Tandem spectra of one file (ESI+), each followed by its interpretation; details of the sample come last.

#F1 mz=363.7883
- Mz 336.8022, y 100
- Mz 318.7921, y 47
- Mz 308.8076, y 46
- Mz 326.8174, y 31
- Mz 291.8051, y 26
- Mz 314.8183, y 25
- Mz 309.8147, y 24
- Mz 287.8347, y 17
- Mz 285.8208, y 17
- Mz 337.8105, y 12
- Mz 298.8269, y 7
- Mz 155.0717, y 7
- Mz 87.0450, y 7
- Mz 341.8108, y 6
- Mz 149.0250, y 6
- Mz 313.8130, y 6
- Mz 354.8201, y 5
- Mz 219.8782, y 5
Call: Likely inorganic or metal-containing ion. (p = 0.80). Elutes at 678 s.

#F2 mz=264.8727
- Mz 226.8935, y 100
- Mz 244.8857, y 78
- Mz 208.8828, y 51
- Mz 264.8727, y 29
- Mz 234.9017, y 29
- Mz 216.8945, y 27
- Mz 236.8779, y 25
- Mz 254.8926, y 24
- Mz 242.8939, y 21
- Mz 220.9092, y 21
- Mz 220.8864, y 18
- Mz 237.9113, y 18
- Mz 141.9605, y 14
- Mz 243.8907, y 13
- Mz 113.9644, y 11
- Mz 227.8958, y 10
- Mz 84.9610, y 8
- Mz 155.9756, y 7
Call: Likely inorganic or metal-containing ion. (p = 0.80). Elutes at 678 s.

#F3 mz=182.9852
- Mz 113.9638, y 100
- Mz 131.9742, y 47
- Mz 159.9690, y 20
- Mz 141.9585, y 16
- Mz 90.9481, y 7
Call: Likely inorganic or metal-containing ion. (p = 0.80). Elutes at 678 s.

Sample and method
Sample origin: Homo sapiens
MS platform: Q Exactive
Study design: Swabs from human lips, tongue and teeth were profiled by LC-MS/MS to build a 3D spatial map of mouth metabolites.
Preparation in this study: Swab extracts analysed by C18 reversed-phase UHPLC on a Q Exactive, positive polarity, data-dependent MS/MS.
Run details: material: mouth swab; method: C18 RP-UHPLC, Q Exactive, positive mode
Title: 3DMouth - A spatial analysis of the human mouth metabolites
Keywords: Human, Swab, Mouth, Teeth
Repository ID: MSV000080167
